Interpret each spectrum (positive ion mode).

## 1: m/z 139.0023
m=111.007 h=100 (C5H3O3+)
m=93.069 h=40
m=68.997 h=36 (C3HO2+)
m=97.064 h=13
m=121.064 h=11
m=79.054 h=9
m=54.027 h=7
m=54.006 h=7
m=54.023 h=6
m=54.015 h=6
m=53.997 h=5
m=54.069 h=5
m=54.080 h=4
m=54.047 h=4
Ion formula probably C6H3O4+. This spectrum alone may not be enough to confirm it. Confidence 0.70. tR 2.1 min.

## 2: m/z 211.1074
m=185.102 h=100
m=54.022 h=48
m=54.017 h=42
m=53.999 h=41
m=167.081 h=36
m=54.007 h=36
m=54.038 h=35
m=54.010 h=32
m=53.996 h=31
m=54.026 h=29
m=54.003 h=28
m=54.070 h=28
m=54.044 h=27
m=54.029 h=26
Composition C10H15N2O3+; not identified further. A better scan would help confirm this. Some main peaks are unassigned, so the spectrum may be mixed. tR 2.0 min.

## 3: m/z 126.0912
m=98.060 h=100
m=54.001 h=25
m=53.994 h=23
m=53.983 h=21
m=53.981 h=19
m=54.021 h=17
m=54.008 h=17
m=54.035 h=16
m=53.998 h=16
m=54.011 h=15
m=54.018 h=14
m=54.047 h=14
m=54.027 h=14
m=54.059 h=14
C7H12NO+; most likely C7H11NO as [M+H]+. No structure assigned. Some main peaks are unassigned, so the spectrum may be mixed. tR 3.4 min.

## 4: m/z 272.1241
m=254.113 h=100 (C11H16N3O4+)
m=226.118 h=50 (C10H16N3O3+)
m=129.062 h=15
m=143.028 h=14
m=192.811 h=12
m=128.946 h=12
m=192.788 h=11
m=262.745 h=10
m=192.887 h=10
m=70.921 h=9
m=128.958 h=9
m=129.105 h=9
m=129.004 h=8
m=129.025 h=8
C11H18N3O5+; most likely C11H17N3O5 as [M+H]+. No structure assigned. Confidence 0.76. tR 3.2 min.

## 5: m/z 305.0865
m=129.054 h=100 (C6H9O3+)
m=262.724 h=10
m=143.033 h=10
m=191.769 h=9
m=129.030 h=9
m=129.146 h=9
m=129.104 h=9
m=192.780 h=8
m=192.869 h=8
m=192.944 h=8
m=129.011 h=8
m=129.021 h=7
m=192.889 h=7
m=70.922 h=7
Ion formula probably C12H17O9+. Confidence 0.57. tR 3.1 min.

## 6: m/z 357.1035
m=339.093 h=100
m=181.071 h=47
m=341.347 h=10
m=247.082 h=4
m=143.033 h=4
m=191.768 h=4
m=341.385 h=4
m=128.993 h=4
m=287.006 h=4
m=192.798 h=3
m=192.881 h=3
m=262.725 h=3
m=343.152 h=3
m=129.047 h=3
Losses from the precursor: H2O to 339.093, C6H8O6 to 181.071. Tentative formulas, best first: C13H17N4O8+ (45% of fragment height). If right, neutral C13H16N4O8, [M+H]+. Assuming C13H17N4O8+: fragment formulas: 339.093 C13H15N4O7+, 181.071 C7H9N4O2+. tR 2.5 min.

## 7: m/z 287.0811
m=177.067 h=100 (C7H14O3P+)
m=191.771 h=9
m=128.986 h=8 (CH7O3P2+)
m=143.036 h=7
m=129.031 h=7
m=192.767 h=6
m=192.855 h=6
m=192.826 h=6
m=192.836 h=6
m=262.739 h=5
m=129.009 h=5
m=129.021 h=5
m=128.977 h=5
m=156.983 h=5
Ion formula probably C9H21O6P2+. A better scan would help confirm this. Confidence 0.70. tR 2.1 min.
Candidates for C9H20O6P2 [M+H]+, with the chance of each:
CCC1(COP(C)(=O)OC)COP(C)(=O)OC1: 0.24
other: 0.76

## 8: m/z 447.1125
m=271.081 h=100 (C12H15O7+)
m=341.382 h=24
m=253.070 h=20 (C12H13O6+)
m=431.085 h=14
m=128.993 h=8
m=343.158 h=7
m=165.053 h=7 (C9H9O3+)
m=192.866 h=7
m=262.731 h=6
m=129.099 h=6
m=143.033 h=6
m=192.925 h=6
m=192.835 h=5
m=129.016 h=5
Ion formula probably C18H23O13+. Confidence 0.55. tR 2.1 min.

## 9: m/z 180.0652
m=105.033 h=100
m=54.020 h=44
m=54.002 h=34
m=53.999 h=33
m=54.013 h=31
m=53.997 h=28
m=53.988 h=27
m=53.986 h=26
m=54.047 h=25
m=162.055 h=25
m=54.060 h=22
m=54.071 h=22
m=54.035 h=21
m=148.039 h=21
Composition C9H10NO3+; not identified further. A better scan would help confirm this. Some main peaks are unassigned, so the spectrum may be mixed. tR 3.6 min.

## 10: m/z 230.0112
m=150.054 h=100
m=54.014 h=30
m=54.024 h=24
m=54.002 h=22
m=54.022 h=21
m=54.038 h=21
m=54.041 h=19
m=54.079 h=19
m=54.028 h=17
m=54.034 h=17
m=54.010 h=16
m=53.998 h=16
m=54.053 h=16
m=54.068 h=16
Losses from the precursor: SO3 to 150.054. tR 2.3 min.

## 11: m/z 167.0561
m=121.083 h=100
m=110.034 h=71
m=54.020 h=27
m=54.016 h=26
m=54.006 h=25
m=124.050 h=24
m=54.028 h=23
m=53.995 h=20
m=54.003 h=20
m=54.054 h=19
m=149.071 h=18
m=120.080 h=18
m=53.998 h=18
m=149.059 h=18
C6H7N4O2+; most likely C6H6N4O2 as [M+H]+. No structure assigned. Some main peaks are unassigned, so the spectrum may be mixed. tR 2.1 min.

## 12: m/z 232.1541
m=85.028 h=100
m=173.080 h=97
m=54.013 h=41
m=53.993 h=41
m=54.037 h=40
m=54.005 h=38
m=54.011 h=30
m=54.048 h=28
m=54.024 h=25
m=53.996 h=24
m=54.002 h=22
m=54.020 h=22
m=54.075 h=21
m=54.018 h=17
Composition C11H22NO4+; not identified further. Some main peaks are unassigned, so the spectrum may be mixed. tR 3.1 min.

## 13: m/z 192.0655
m=146.060 h=100 (C9H8NO+)
m=150.054 h=73 (C8H8NO2+)
m=164.070 h=52 (C9H10NO2+)
m=94.065 h=43 (C6H8N+)
m=174.055 h=32 (C10H8NO2+)
m=54.018 h=9
m=54.011 h=9
m=54.023 h=8
m=54.000 h=8
m=54.042 h=6
m=54.026 h=6
m=54.020 h=6
m=54.008 h=6
m=54.039 h=5
C10H10NO3+; most likely C10H9NO3 as [M+H]+. No structure assigned. Confidence 0.84. tR 2.1 min.

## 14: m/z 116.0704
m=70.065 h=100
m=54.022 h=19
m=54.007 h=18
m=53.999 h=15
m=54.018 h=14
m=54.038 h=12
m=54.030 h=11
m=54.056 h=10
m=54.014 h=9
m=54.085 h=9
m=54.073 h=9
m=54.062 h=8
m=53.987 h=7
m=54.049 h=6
C5H10NO2+; most likely C5H9NO2 as [M+H]+. No structure assigned. tR 2.4 min.

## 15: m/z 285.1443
m=225.123 h=100 (C11H17N2O3+)
m=267.133 h=54 (C13H19N2O4+)
m=180.101 h=53 (C10H14NO2+)
m=128.070 h=16 (C6H10NO2+)
m=243.133 h=7 (C11H19N2O4+)
m=239.139 h=7 (C12H19N2O3+)
m=249.122 h=6 (C13H17N2O3+)
m=262.734 h=6
m=143.035 h=5
m=192.866 h=5
m=191.769 h=5
m=128.983 h=5
m=192.942 h=4
m=192.834 h=4
C13H21N2O5+; most likely C13H20N2O5 as [M+H]+. No structure assigned. Class: Carboxylic acids and derivatives. Confidence 0.85. tR 2.1 min.

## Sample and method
Organism or sample type: Homo sapiens
Mass spectrometer: LTQ Orbitrap
Study design: Postprandial urine metabolomics in a randomized, single-blinded, two-arm trial of bilberry (Vaccinium myrtillus) and blueberry (Vaccinium corymbosum) supplements. Urine was collected at baseline and several times after intake to follow metabolite kinetics. The data were used to test feature-based molecular networking with nutrition-specific spectral libraries.
Material: urine
Treatment: bilberry (Vaccinium myrtillus) supplement
Method: positive ionization, DDA, LTQ Orbitrap
Time: 48 h
Title: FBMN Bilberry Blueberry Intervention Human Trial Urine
Keywords: Metabolomics, Clinical trial, Human Urine, High Resolution LC-MS
